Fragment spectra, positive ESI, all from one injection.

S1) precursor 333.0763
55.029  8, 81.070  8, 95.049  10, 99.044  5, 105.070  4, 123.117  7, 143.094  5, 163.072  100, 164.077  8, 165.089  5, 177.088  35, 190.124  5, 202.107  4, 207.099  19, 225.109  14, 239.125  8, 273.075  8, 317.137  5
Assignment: Best ion formula, uncertain: C20H13O5+. A better scan would help confirm this. Much of the strong signal is not assigned to this ion. Elutes at 3.6 min.

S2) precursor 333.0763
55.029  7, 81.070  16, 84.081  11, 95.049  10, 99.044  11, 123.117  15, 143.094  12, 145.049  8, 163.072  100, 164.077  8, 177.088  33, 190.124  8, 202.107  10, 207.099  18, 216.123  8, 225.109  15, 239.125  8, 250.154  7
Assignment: Low-mass fragments fit 123.117 C9H15+, 84.081 C5H10N+, 81.070 C6H9+, 55.029 C2H3N2+. Candidate ion formulas, none certain: C13H13N6O3S+, score 0.11. Elutes at 3.6 min.

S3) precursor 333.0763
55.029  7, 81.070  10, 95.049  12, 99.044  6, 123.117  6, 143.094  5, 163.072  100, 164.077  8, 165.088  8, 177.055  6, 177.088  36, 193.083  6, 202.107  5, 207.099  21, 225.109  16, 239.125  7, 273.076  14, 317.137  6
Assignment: Best ion formula, uncertain: C20H13O5+. A better scan would help confirm this. Much of the strong signal is not assigned to this ion. Elutes at 3.6 min.

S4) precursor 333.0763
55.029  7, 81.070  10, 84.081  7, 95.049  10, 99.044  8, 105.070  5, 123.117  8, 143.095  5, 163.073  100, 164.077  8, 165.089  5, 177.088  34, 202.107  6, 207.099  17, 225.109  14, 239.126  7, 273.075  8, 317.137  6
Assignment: Best ion formula, uncertain: C20H13O5+. A better scan would help confirm this. Much of the strong signal is not assigned to this ion. Elutes at 3.6 min.

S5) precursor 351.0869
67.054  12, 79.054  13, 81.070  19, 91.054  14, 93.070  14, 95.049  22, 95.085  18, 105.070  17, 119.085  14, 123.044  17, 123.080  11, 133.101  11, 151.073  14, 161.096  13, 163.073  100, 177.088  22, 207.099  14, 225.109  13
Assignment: Best ion formula, uncertain: C20H15O6+. A better scan would help confirm this. Elutes at 3.6 min.

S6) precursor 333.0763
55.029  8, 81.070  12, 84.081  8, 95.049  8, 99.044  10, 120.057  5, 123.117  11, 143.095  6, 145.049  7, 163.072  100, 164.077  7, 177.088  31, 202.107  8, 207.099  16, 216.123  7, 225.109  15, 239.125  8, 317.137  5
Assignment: Best ion formula, uncertain: C20H13O5+. A better scan would help confirm this. Much of the strong signal is not assigned to this ion. Elutes at 3.6 min.

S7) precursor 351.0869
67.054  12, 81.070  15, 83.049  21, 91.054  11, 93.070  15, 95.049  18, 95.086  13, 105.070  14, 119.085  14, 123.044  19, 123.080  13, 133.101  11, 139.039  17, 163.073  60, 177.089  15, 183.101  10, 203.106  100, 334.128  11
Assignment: Best ion formula, uncertain: C20H15O6+. A better scan would help confirm this. Elutes at 3.6 min.

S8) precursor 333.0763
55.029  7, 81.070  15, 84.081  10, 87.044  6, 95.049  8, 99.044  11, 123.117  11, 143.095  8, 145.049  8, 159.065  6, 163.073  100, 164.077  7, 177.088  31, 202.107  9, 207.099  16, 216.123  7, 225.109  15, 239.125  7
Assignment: Best ion formula, uncertain: C20H13O5+. A better scan would help confirm this. Much of the strong signal is not assigned to this ion. Elutes at 3.6 min.

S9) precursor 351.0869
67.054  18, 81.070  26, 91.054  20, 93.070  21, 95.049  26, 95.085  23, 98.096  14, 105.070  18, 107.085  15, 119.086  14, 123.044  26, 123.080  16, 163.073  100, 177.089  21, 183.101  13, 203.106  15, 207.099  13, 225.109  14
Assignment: Low-mass fragments fit 119.086 C9H11+, 107.085 C8H11+, 105.070 C8H9+, 98.096 C6H12N+, 95.085 C7H11+, 93.070 C7H9+, 91.054 C7H7+, 81.070 C6H9+, 67.054 C5H7+. Possible markers: 91.054 (benzyl or tropylium). Elutes at 3.6 min.

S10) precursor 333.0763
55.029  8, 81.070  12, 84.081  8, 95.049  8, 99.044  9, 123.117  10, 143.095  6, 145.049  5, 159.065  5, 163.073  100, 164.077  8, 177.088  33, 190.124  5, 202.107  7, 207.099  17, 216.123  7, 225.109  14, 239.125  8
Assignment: Best ion formula, uncertain: C20H13O5+. A better scan would help confirm this. Much of the strong signal is not assigned to this ion. Elutes at 3.6 min.

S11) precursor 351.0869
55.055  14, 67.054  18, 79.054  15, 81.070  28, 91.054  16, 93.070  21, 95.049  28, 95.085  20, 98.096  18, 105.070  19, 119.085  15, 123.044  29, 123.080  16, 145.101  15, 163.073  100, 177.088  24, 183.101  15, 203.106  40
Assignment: Low-mass fragments fit 145.101 C11H13+, 119.085 C9H11+, 105.070 C8H9+, 98.096 C6H12N+, 95.085 C7H11+, 93.070 C7H9+, 91.054 C7H7+, 81.070 C6H9+, 79.054 C6H7+, 67.054 C5H7+, 55.055 C4H7+. Possible markers: 91.054 (benzyl or tropylium). Elutes at 3.6 min.

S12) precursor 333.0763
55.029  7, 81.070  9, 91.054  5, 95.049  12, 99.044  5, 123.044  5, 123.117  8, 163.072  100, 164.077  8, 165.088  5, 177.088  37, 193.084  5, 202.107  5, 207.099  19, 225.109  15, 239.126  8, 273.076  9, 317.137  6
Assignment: Best ion formula, uncertain: C20H13O5+. A better scan would help confirm this. Much of the strong signal is not assigned to this ion. Elutes at 3.6 min.

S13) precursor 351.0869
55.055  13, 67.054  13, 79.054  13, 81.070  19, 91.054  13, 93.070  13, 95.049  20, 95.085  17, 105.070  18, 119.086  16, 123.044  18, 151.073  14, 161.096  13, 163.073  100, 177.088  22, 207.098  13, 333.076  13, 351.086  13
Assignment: Precursor loses H2O to 333.076. Low-mass fragments fit 119.086 C9H11+, 105.070 C8H9+, 95.085 C7H11+, 93.070 C7H9+, 91.054 C7H7+, 81.070 C6H9+, 79.054 C6H7+, 67.054 C5H7+, 55.055 C4H7+. Elutes at 3.6 min.

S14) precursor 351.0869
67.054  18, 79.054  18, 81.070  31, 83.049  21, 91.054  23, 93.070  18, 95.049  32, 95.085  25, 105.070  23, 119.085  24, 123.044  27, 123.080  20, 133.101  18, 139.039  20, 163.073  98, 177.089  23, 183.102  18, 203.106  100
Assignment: Low-mass fragments fit 139.039 C7H7O3+, 133.101 C10H13+, 119.085 C9H11+, 105.070 C8H9+, 95.085 C7H11+, 93.070 C7H9+, 91.054 C7H7+, 81.070 C6H9+, 79.054 C6H7+, 67.054 C5H7+. Possible markers: 91.054 (benzyl or tropylium). Elutes at 3.6 min.

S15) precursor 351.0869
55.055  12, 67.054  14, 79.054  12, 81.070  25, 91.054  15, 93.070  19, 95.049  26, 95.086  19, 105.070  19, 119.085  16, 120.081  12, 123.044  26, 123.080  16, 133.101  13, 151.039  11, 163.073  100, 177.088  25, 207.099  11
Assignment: Low-mass fragments fit 133.101 C10H13+, 120.081 C8H10N+, 119.085 C9H11+, 105.070 C8H9+, 95.086 C7H11+, 93.070 C7H9+, 91.054 C7H7+, 81.070 C6H9+, 79.054 C6H7+, 67.054 C5H7+, 55.055 C4H7+. Elutes at 3.6 min.

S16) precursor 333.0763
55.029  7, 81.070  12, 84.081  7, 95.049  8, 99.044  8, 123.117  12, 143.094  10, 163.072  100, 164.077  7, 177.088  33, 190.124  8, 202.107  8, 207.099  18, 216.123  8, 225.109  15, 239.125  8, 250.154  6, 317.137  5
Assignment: Best ion formula, uncertain: C20H13O5+. A better scan would help confirm this. Much of the strong signal is not assigned to this ion. Elutes at 3.6 min.

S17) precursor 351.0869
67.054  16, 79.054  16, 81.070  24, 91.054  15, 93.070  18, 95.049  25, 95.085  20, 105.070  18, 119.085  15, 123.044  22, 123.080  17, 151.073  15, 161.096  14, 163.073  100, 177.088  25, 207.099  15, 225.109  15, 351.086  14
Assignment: Best ion formula, uncertain: C20H15O6+. A better scan would help confirm this. Elutes at 3.6 min.

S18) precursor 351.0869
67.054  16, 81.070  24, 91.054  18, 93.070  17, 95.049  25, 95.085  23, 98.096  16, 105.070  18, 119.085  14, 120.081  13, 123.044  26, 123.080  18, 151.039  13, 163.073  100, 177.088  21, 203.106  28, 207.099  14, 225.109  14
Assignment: Low-mass fragments fit 120.081 C8H10N+, 119.085 C9H11+, 105.070 C8H9+, 98.096 C6H12N+, 95.085 C7H11+, 93.070 C7H9+, 91.054 C7H7+, 81.070 C6H9+, 67.054 C5H7+. Possible markers: 91.054 (benzyl or tropylium). Elutes at 3.6 min.

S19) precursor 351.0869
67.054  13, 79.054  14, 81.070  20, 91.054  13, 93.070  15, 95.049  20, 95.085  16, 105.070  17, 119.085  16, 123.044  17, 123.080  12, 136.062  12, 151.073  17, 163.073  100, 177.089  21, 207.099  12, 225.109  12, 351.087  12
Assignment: Best ion formula, uncertain: C20H15O6+. A better scan would help confirm this. Elutes at 3.6 min.

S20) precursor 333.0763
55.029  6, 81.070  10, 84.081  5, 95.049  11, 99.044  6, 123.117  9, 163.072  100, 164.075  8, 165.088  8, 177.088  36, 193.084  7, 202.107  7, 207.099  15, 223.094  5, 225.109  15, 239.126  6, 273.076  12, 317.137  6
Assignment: Best ion formula, uncertain: C20H13O5+. A better scan would help confirm this. Much of the strong signal is not assigned to this ion. Elutes at 3.6 min.

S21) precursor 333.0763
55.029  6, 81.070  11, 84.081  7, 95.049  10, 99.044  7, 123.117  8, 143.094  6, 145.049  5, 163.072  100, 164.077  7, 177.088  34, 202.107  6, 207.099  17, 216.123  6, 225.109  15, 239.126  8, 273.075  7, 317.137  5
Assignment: Best ion formula, uncertain: C20H13O5+. A better scan would help confirm this. Much of the strong signal is not assigned to this ion. Elutes at 3.6 min.

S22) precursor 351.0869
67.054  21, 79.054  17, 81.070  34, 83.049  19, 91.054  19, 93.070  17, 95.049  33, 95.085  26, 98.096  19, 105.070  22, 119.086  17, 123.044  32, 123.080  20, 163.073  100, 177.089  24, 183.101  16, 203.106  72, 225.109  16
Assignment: Low-mass fragments fit 119.086 C9H11+, 105.070 C8H9+, 98.096 C6H12N+, 95.085 C7H11+, 93.070 C7H9+, 91.054 C7H7+, 81.070 C6H9+, 79.054 C6H7+, 67.054 C5H7+. Possible markers: 91.054 (benzyl or tropylium). Elutes at 3.6 min.

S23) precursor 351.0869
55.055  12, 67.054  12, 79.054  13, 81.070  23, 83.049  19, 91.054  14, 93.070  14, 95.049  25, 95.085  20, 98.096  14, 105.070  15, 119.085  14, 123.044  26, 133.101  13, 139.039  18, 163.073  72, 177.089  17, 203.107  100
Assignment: Best ion formula, uncertain: C20H15O6+. A better scan would help confirm this. Elutes at 3.6 min.

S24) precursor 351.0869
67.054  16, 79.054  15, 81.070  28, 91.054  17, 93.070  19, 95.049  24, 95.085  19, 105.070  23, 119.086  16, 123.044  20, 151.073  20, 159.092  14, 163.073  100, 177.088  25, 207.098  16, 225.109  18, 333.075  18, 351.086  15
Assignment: Low-mass fragments fit 159.092 C10H11N2+, 119.086 C9H11+, 105.070 C8H9+, 95.085 C7H11+, 93.070 C7H9+, 91.054 C7H7+, 81.070 C6H9+, 79.054 C6H7+, 67.054 C5H7+. Possible markers: 91.054 (benzyl or tropylium). Candidate ion formulas, none certain: C13H15N6O4S+, score 0.36. Elutes at 3.6 min.

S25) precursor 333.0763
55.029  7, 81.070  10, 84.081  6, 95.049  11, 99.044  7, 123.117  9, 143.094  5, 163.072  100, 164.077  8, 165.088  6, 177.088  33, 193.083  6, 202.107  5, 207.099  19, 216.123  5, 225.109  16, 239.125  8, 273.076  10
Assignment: Best ion formula, uncertain: C20H13O5+. A better scan would help confirm this. Much of the strong signal is not assigned to this ion. Elutes at 3.6 min.

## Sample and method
Acquired on: Q Exactive
Run type: pooled QC
Method: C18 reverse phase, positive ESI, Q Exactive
Project: Chemical and Genetic Fungal Diversity
Tags: LCMS, ALTERNARIA
